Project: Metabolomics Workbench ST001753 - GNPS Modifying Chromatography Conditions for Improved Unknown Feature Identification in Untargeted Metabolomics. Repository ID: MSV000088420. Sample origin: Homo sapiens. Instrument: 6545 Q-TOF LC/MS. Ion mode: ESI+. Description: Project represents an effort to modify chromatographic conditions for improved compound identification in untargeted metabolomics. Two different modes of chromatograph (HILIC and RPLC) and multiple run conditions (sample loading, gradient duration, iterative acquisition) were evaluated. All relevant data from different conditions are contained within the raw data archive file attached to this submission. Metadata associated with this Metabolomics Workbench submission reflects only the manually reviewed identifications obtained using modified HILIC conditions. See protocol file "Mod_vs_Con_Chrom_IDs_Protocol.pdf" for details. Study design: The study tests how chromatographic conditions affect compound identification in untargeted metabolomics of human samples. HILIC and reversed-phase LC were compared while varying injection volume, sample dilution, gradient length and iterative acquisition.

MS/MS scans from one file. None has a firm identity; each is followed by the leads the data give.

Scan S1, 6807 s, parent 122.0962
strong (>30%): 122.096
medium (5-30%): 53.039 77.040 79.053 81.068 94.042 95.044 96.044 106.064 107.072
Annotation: Best ion formula, uncertain: C8H12N+. This spectrum alone may not be enough to confirm it.

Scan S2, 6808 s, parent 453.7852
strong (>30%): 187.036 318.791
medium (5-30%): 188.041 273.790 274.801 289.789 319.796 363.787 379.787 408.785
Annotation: Likely inorganic or metal-containing ion.

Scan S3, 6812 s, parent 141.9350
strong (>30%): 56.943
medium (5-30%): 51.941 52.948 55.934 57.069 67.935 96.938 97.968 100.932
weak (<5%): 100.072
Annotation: Likely inorganic or metal-containing ion.

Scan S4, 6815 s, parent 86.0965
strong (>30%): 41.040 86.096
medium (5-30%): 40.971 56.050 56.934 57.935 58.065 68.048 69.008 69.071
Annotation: Ion C5H12N+, likely [M+H]+ of C5H11N; structure open.

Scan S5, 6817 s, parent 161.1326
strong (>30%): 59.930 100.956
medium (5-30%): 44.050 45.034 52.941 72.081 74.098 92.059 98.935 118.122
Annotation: No formula scored well. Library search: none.

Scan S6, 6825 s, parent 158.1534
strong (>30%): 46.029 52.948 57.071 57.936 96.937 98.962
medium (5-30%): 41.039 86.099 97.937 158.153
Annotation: Low-mass fragments fit 41.039 C3H5+. No formula scored well. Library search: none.

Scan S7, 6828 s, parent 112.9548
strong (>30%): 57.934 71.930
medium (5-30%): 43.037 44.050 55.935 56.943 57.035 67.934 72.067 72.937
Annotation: Likely inorganic or metal-containing ion.

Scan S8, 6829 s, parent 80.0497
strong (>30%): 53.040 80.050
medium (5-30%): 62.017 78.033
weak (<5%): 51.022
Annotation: Ion formula C5H6N+; adduct and structure open.

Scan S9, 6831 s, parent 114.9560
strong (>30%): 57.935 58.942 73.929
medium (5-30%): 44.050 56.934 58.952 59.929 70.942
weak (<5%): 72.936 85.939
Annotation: Likely inorganic or metal-containing ion.

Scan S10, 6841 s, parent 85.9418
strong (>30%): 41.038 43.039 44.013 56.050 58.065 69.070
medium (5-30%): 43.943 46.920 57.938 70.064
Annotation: No formula scored well. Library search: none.

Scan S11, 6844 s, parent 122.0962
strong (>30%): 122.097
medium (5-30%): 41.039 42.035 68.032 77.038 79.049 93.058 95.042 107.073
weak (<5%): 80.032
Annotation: Ion C8H12N+, likely [M+H]+ of C8H11N; structure open.

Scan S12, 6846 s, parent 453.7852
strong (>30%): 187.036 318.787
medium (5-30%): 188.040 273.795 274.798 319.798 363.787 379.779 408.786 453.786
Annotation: Likely inorganic or metal-containing ion.

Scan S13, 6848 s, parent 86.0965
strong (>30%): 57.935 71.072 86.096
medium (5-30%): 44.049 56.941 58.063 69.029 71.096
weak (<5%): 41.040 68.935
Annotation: Ion C5H12N+, likely [M+H]+ of C5H11N; structure open.

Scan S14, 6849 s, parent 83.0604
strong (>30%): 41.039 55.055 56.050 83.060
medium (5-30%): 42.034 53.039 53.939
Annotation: Losses from the precursor: HCN to 56.050. Low-mass fragments fit 56.050 C3H6N+. No formula scored well. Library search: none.

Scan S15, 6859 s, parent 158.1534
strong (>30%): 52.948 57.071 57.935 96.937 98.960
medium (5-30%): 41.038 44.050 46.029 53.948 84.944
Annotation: Low-mass fragments fit 44.050 C2H6N+, 41.038 C3H5+. No formula scored well. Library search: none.

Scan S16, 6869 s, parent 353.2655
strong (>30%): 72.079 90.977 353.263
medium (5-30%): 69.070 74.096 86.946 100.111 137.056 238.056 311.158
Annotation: Low-mass fragments fit 74.096 C4H12N+. No formula scored well. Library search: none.

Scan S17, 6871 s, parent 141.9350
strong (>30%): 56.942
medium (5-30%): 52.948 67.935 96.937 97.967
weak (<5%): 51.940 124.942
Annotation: Likely inorganic or metal-containing ion.

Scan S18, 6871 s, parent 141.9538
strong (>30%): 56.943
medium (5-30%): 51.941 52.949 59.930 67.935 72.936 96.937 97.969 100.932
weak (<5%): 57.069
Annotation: Likely inorganic or metal-containing ion.

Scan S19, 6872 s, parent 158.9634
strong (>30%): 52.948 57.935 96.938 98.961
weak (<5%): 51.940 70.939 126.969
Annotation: Likely inorganic or metal-containing ion.

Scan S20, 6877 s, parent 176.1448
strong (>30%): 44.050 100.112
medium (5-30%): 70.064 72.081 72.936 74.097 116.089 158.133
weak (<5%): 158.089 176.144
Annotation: Low-mass fragments fit 100.112 C6H14N+. No formula scored well. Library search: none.

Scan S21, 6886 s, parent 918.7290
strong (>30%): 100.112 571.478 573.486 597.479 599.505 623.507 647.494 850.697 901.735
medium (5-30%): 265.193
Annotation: Low-mass fragments fit 100.112 C6H14N+. No formula scored well. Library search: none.

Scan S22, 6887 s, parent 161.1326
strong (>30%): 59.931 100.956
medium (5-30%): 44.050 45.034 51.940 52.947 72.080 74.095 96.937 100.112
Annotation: No formula scored well. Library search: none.

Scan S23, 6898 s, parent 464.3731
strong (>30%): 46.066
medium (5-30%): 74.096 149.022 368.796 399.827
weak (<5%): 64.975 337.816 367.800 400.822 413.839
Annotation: Best ion formula, uncertain: C28H50NO4+. Class: Benzene and substituted derivatives.
Peak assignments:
- m/z 149.022 C8H5O3+

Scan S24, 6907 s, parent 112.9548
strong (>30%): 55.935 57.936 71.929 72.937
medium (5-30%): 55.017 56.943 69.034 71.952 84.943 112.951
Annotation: Likely inorganic or metal-containing ion.

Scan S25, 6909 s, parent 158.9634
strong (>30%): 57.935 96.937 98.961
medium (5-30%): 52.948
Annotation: Likely inorganic or metal-containing ion.

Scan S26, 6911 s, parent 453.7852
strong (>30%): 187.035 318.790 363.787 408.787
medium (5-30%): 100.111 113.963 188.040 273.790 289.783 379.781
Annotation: Likely inorganic or metal-containing ion.

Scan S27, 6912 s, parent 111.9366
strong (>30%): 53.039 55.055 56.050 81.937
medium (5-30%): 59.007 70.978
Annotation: No formula scored well. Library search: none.

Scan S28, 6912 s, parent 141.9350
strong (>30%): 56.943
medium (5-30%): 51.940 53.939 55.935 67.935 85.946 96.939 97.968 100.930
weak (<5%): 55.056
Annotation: Likely inorganic or metal-containing ion.

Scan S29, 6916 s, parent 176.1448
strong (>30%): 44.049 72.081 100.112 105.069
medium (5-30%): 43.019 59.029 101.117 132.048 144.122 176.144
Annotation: Low-mass fragments fit 100.112 C6H14N+, 44.049 C2H6N+. No formula scored well. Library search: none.

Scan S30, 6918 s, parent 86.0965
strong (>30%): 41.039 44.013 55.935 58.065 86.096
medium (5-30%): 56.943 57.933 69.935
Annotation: Ion formula C5H12N+; adduct and structure open. This scan alone may not settle the call.
